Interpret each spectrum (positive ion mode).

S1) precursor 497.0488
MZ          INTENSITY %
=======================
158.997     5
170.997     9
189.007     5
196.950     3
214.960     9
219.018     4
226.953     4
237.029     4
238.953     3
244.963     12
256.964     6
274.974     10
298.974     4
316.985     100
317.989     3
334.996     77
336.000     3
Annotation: Reads as iron adduct ion (FeC18H21N2O11+). (p = 0.63). Observed at 18 s.

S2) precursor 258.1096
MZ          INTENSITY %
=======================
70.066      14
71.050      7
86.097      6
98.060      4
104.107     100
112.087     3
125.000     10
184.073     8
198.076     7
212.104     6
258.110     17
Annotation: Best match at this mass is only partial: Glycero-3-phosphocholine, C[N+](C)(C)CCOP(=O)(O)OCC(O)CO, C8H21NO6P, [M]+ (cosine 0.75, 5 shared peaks). Ranked ion formulas (unconfirmed): C8H21NO6P+ 0.69; C10H21KNO4+ 0.17; C13H17NNaO3+ 0.10. The first would be C8H20NO6P as [M+H]+. Under C8H21NO6P+: assigned ions: 212.104 C7H19NO4P+, 184.073 C5H15NO4P+, 125.000 C2H6O4P+, 104.107 C5H14NO+, 86.097 C5H12N+, 71.050 C4H7O+, 70.066 C4H8N+. Observed at 19 s.

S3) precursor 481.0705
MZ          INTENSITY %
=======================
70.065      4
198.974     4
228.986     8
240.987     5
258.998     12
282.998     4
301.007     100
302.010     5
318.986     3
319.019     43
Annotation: Mass differences fit C6H10O5 to 319.019, C6H12O6 to 301.007. Observed at 20 s.

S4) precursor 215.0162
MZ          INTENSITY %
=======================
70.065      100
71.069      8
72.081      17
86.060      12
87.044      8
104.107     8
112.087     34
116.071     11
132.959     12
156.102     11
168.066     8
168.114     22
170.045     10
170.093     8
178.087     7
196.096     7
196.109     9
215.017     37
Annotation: By mass alone: 87.044 C4H7O2+. Observed at 21 s.

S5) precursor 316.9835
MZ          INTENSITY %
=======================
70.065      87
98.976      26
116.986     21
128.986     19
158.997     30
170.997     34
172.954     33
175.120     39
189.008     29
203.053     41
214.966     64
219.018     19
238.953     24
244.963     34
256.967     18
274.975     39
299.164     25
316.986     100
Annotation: Reads as inorganic or metal-containing ion. (p = 0.80). Observed at 21 s.

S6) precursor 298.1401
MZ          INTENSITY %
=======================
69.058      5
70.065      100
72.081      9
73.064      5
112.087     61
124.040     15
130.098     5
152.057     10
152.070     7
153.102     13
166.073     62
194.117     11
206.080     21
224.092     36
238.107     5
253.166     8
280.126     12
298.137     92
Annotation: Ranked ion formulas (unconfirmed): C14H24N3S2+ 0.12. By mass alone: 166.073 C6H8N5O+, 153.102 C8H13N2O+, 124.040 C6H6NO2+, 112.087 C5H10N3+, 72.081 C4H10N+, 70.065 C4H8N+. Possible markers: 70.065 (proline immonium). Observed at 24 s.

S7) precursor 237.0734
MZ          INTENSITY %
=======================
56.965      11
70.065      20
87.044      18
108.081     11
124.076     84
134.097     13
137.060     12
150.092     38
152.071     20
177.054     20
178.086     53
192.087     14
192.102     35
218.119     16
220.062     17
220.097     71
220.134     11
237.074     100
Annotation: By mass alone: 87.044 C4H7O2+, 70.065 C4H8N+. Possible markers: 70.065 (proline immonium). Observed at 24 s.

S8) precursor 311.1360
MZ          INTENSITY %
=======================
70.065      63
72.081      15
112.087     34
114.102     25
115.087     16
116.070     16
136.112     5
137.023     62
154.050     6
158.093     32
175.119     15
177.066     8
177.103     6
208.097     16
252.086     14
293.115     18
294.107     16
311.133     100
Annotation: Ranked ion formulas (unconfirmed): C13H19N4O5+ 0.48. By mass alone: 158.093 C6H12N3O2+, 136.112 C9H14N+, 116.070 C5H10NO2+, 115.087 C5H11N2O+, 114.102 C5H12N3+, 112.087 C5H10N3+, 72.081 C4H10N+, 70.065 C4H8N+. Possible markers: 70.065 (proline immonium). Observed at 25 s.

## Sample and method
Instrument: Q Exactive
Sample: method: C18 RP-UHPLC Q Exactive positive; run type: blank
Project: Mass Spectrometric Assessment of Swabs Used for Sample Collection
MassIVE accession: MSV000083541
